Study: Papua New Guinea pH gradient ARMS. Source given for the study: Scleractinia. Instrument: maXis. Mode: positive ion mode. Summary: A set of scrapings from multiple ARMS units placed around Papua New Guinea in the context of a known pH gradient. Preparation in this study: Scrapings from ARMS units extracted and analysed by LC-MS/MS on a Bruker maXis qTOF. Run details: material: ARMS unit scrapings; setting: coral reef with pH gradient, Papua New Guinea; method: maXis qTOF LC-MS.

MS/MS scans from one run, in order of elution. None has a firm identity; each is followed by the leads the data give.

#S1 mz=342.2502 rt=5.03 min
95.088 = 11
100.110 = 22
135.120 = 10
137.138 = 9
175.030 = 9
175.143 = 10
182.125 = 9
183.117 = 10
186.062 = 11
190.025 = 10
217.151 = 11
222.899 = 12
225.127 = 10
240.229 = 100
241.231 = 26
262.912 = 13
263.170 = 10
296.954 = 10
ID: Best ion formula, uncertain: C15H36NO7+. The call may need more than this one scan.

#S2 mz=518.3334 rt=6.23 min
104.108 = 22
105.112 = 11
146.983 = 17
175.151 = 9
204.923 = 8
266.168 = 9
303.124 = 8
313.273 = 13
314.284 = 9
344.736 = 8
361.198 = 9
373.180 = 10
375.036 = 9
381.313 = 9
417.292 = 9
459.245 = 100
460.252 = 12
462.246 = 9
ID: Best ion formula, uncertain: C23H52NO9S+. The call may need more than this one scan. Some main peaks are unassigned, so the spectrum may be mixed.

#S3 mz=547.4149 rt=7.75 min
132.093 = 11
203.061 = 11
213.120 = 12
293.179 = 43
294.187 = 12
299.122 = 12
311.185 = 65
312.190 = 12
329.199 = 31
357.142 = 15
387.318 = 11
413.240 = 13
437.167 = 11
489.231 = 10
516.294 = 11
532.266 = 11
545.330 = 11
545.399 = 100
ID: Best ion formula, uncertain: C30H60O6P+. This ion alone may not settle the call. Some main peaks are unassigned, so the spectrum may be mixed.

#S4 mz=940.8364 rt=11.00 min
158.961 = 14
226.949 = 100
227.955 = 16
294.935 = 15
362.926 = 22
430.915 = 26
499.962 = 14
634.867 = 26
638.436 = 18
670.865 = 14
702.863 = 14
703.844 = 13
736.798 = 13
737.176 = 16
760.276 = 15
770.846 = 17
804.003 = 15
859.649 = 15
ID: Best ion formula, uncertain: C60H110NO6+. Some main peaks are unassigned, so the spectrum may be mixed.

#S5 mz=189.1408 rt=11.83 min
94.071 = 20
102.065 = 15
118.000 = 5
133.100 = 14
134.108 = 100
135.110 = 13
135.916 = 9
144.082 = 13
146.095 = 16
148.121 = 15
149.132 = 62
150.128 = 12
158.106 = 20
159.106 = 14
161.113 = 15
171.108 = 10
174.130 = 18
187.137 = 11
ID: The ion is C12H17N2+. A better scan would help confirm this.
Assigned peaks: 133.100 C10H13+; 144.082 C10H10N+; 146.095 C10H12N+; 149.132 C11H17+; 150.128 C10H16N+

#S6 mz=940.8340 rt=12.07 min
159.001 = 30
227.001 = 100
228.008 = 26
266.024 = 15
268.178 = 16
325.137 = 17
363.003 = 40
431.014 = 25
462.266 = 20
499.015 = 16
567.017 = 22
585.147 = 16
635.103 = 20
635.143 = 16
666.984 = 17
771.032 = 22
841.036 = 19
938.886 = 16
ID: Best ion formula, uncertain: C60H110NO6+. Some main peaks are unassigned, so the spectrum may be mixed.

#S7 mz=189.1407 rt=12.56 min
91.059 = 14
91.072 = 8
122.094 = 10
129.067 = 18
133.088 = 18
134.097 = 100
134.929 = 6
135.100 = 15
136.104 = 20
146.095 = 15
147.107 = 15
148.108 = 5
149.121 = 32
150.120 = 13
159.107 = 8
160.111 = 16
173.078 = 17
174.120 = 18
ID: Likely formula C12H16N2 ([M+H]+, ion C12H17N2+). A better scan would help confirm this.
Assigned peaks: 134.097 C9H12N+; 146.095 C10H12N+; 160.111 C11H14N+

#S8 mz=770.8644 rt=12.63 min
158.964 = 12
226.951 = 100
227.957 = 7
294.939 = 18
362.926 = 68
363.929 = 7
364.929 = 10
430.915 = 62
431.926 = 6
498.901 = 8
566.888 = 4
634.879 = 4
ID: Likely salt cluster ion: C11H7O18F6Na10+.

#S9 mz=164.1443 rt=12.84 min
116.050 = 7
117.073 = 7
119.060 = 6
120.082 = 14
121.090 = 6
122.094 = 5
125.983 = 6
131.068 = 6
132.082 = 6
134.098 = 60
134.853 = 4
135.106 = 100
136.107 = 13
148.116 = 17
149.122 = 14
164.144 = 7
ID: Best ion formula, uncertain: C11H18N+. A better scan would help confirm this. Some main peaks are unassigned, so the spectrum may be mixed.

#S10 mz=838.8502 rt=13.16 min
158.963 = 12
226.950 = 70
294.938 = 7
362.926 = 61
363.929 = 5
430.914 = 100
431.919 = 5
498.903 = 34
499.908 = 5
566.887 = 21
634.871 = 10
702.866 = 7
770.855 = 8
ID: Likely salt cluster ion: C12H8O20F6Na11+.
